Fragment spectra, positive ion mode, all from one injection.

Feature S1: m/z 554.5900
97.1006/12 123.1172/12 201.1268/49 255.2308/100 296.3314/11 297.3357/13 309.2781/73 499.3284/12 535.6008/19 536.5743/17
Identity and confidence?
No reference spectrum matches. No confident formula. Small ions: 123.1172 C9H15+, 97.1006 C7H13+. tR 3803 s.

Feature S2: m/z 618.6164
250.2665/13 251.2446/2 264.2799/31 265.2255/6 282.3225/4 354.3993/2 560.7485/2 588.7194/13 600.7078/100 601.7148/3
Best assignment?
The ion is C41H80NO2+. This scan alone may not settle the call. Some main peaks are unassigned, so the spectrum may be mixed. tR 3794 s.

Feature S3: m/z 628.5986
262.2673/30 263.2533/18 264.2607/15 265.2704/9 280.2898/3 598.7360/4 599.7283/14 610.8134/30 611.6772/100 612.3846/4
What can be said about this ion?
The ion is C42H78NO2+. This scan alone may not settle the call. Some main peaks are unassigned, so the spectrum may be mixed. tR 3764 s.

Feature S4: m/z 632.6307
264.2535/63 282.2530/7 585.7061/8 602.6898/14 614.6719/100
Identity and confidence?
The ion is C42H82NO2+. This scan alone may not settle the call. Some main peaks are unassigned, so the spectrum may be mixed. tR 3750 s.

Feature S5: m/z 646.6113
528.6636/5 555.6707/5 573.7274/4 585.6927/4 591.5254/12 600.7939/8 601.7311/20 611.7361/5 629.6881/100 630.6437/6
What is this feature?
Best ion formula, uncertain: C42H80NO3+. This scan alone may not settle the call. Some main peaks are unassigned, so the spectrum may be mixed. tR 3768 s.

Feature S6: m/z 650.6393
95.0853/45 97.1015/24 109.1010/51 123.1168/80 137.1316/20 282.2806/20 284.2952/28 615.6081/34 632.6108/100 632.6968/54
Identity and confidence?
A weak lead: Cer 42:1;O2, C42H83NO3, [M+H]+. (p = 0.58). tR 3840 s.
Peak formulas, by exact mass: 95.0853 C7H11+; 97.1015 C7H13+; 109.1010 C8H13+; 123.1168 C9H15+; 137.1316 C10H17+; 282.2806 C18H36NO+; 284.2952 C18H38NO+; 615.6081 C42H79O2+ (H2O + NH3 lost)

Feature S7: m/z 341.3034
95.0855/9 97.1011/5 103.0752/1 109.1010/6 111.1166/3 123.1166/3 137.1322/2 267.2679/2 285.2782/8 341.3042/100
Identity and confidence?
Best ion formula, uncertain: C21H41O3+. May be an in-source fragment. (p = 0.80). tR 3756 s.
Peak formulas, by exact mass: 95.0855 C7H11+; 97.1011 C7H13+; 103.0752 C5H11O2+; 109.1010 C8H13+; 111.1166 C8H15+; 123.1166 C9H15+; 137.1322 C10H17+; 267.2679 C18H35O+ (C3H6O2 lost); 285.2782 C18H37O2+ (C3H4O lost); 341.3042 C21H41O3+ (precursor)

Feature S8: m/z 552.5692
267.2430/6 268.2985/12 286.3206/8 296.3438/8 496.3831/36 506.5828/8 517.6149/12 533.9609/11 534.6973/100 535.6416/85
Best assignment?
Best ion formula, uncertain: C36H74NO2+. This scan alone may not settle the call. tR 3781 s.

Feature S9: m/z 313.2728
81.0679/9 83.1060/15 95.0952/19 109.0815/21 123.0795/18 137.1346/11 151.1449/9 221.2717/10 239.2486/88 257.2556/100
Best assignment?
The ion is C19H37O3+. This scan alone may not settle the call. Some main peaks are unassigned, so the spectrum may be mixed. tR 3827 s.

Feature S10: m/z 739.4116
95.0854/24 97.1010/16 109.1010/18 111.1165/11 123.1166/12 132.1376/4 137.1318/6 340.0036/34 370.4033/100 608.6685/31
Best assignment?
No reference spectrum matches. No confident formula. Small ions: 123.1166 C9H15+, 111.1165 C8H15+, 109.1010 C8H13+, 97.1010 C7H13+, 95.0854 C7H11+. tR 3823 s.

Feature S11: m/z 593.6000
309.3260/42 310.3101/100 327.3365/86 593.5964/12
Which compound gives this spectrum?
[M+H]+ of C38H76N2O2; a weak lead is CCCCCCCCCCCCCCCCCC(=O)NCCNC(=O)CCCCCCCCCCCCCCCCC or something close to it. Likely class: Fatty Acyls. (p = 0.52). tR 3791 s.
Peak formulas, by exact mass: 309.3260 C20H41N2+; 310.3101 C20H40NO+; 327.3365 C20H43N2O+; 593.5964 C38H77N2O2+ (precursor)
Candidates for C38H76N2O2 [M+H]+, with the chance of each: CCCCCCCCCCCCCCCCCC(=O)NCCNC(=O)CCCCCCCCCCCCCCCCC 44%; something else 56%

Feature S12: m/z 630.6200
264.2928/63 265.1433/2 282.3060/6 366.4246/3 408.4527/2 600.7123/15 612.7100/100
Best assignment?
The ion is C42H80NO2+. This scan alone may not settle the call. Some main peaks are unassigned, so the spectrum may be mixed. tR 3846 s.

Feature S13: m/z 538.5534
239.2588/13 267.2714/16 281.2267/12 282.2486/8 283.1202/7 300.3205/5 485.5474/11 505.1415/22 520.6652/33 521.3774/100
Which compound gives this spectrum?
Best ion formula, uncertain: C35H72NO2+. This scan alone may not settle the call. tR 3747 s.

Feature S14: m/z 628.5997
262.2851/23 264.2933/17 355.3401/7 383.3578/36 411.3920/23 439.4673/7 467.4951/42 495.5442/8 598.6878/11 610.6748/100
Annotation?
The ion is C42H78NO2+. This scan alone may not settle the call. Some main peaks are unassigned, so the spectrum may be mixed. tR 3792 s.

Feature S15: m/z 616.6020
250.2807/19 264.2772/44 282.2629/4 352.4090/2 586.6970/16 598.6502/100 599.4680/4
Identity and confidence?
The ion is C41H78NO2+. This scan alone may not settle the call. Some main peaks are unassigned, so the spectrum may be mixed. tR 3797 s.

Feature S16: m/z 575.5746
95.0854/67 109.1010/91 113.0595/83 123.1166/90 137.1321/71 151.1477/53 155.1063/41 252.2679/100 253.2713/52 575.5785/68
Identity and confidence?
Best ion formula, uncertain: C39H75O2+. (p = 0.56). tR 3866 s.
Peak formulas, by exact mass: 95.0854 C7H11+; 109.1010 C8H13+; 113.0595 C6H9O2+; 123.1166 C9H15+; 137.1321 C10H17+; 151.1477 C11H19+; 155.1063 C9H15O2+; 575.5785 C39H75O2+ (precursor)

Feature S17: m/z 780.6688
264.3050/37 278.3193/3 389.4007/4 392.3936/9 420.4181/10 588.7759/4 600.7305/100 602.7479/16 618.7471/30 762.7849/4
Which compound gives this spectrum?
The ion is C47H90NO7+. This scan alone may not settle the call. Some main peaks are unassigned, so the spectrum may be mixed. tR 3786 s.

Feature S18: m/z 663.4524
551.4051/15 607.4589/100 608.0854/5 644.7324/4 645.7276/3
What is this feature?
Likely Tris(2,4-di-tert-butylphenyl)phosphate, CC(C)(C)c1ccc(OP(=O)(Oc2ccc(C(C)(C)C)cc2C(C)(C)C)Oc2ccc(C(C)(C)C)cc2C(C)(C)C)c(C(C)(C)C)c1 (C42H63O4P, [M+H]+). This scan alone may not settle the call. (p = 0.74). tR 3878 s.
Candidates for C42H63O4P [M+H]+, with the chance of each: Tris(2,4-di-tert-butylphenyl)phosphate, CC(C)(C)c1ccc(OP(=O)(Oc2ccc(C(C)(C)C)cc2C(C)(C)C)Oc2ccc(C(C)(C)C)cc2C(C)(C)C)c(C(C)(C)C)c1 74%; tris(3,5-ditert-butylphenyl) phosphate, CC(C)(C)c1cc(OP(=O)(Oc2cc(C(C)(C)C)cc(C(C)(C)C)c2)Oc2cc(C(C)(C)C)cc(C(C)(C)C)c2)cc(C(C)(C)C)c1 4%; something else 22%

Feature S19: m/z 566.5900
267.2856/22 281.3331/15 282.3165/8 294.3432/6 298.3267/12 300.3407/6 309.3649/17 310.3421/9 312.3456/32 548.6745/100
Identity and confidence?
The ion is C37H76NO2+. This scan alone may not settle the call. Some main peaks are unassigned, so the spectrum may be mixed. tR 3789 s.

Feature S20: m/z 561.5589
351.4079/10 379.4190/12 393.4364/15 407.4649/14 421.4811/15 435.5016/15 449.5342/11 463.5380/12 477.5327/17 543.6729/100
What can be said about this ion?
Best ion formula, uncertain: C38H73O2+. This scan alone may not settle the call. Some main peaks are unassigned, so the spectrum may be mixed. tR 3828 s.

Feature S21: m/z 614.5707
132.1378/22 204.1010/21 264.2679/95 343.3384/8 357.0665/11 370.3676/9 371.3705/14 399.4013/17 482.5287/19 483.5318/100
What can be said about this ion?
Best ion formula, uncertain: C37H76NO5+. This scan alone may not settle the call. tR 3821 s.

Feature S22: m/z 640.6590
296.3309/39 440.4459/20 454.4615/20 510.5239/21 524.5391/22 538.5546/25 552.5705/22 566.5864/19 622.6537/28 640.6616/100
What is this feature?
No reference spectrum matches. Tentative formulas, best first: C41H86NO3+ (100% of fragment height). tR 3813 s.

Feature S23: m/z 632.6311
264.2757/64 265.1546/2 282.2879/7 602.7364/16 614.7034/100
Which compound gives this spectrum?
The ion is C42H82NO2+. This scan alone may not settle the call. Some main peaks are unassigned, so the spectrum may be mixed. tR 3830 s.

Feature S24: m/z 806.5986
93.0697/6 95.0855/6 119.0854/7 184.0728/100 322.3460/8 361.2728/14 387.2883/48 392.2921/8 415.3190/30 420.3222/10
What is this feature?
Best ion formula, uncertain: C47H85NO7P+. (p = 0.69). tR 3740 s.
Peak formulas, by exact mass: 93.0697 C7H9+; 95.0855 C7H11+; 119.0854 C9H11+; 184.0728 C5H15NO4P+; 322.3460 C22H44N+; 361.2728 C23H37O3+; 387.2883 C25H39O3+; 415.3190 C27H43O3+

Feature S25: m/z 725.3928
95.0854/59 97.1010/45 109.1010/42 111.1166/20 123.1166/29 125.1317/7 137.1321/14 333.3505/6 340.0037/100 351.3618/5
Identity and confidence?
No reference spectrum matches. No confident formula. Small ions: 137.1321 C10H17+, 125.1317 C9H17+, 123.1166 C9H15+, 111.1166 C8H15+, 109.1010 C8H13+, 97.1010 C7H13+, 95.0854 C7H11+. tR 3757 s.

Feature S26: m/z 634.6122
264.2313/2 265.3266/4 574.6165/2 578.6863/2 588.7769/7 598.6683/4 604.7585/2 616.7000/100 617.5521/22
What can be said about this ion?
The ion is C41H80NO3+. This scan alone may not settle the call. Some main peaks are unassigned, so the spectrum may be mixed. tR 3801 s.

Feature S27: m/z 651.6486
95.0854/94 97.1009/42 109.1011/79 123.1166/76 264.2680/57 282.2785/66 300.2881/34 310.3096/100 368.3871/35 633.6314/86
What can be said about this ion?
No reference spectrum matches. No confident formula. Small ions: 123.1166 C9H15+, 109.1011 C8H13+, 97.1009 C7H13+, 95.0854 C7H11+. tR 3803 s.

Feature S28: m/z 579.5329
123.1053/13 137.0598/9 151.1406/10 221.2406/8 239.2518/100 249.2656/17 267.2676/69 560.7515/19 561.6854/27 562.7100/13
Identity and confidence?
The ion is C37H71O4+. This scan alone may not settle the call. tR 3826 s.

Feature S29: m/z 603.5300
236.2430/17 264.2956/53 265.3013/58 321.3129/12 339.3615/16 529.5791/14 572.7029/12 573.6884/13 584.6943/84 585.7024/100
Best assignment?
Best ion formula, uncertain: C39H71O4+. This scan alone may not settle the call. Some main peaks are unassigned, so the spectrum may be mixed. tR 3740 s.

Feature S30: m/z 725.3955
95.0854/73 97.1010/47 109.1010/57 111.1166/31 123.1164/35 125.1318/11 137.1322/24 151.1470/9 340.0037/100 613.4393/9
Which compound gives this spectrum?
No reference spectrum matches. No confident formula. Small ions: 137.1322 C10H17+, 125.1318 C9H17+, 123.1164 C9H15+, 111.1166 C8H15+, 109.1010 C8H13+, 97.1010 C7H13+, 95.0854 C7H11+. tR 3819 s.

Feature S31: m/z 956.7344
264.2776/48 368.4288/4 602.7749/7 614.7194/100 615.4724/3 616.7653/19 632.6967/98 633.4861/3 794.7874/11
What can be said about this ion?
The ion is C54H102NO12+. This scan alone may not settle the call. tR 3777 s.

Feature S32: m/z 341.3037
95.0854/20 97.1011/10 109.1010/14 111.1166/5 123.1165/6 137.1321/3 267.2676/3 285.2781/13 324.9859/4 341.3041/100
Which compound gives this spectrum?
Probably MG 18:0, C21H42O4, as [M+H-H2O]+. (p = 0.83). tR 3832 s.
Peak formulas, by exact mass: 95.0854 C7H11+; 97.1011 C7H13+; 109.1010 C8H13+; 111.1166 C8H15+; 123.1165 C9H15+; 137.1321 C10H17+; 267.2676 C18H35O+ (C3H6O2 lost); 285.2781 C18H37O2+ (C3H4O lost); 341.3041 C21H41O3+ (precursor)

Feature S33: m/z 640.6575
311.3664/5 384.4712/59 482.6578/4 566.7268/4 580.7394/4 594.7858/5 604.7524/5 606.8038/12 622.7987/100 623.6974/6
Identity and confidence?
Best ion formula, uncertain: C41H86NO3+. This scan alone may not settle the call. tR 3888 s.

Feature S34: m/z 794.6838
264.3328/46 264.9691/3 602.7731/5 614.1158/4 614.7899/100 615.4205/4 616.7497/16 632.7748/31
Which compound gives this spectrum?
The ion is C48H92NO7+. This scan alone may not settle the call. Some main peaks are unassigned, so the spectrum may be mixed. tR 3829 s.

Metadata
Species: Homo sapiens
MS platform: LTQ Orbitrap Velos
This injection: time: 36 h; method: lipidomics LC-MS/MS, HSST3 column, positive mode; material: primary lung fibroblasts; treatment: icMERS-CoV infection
Project: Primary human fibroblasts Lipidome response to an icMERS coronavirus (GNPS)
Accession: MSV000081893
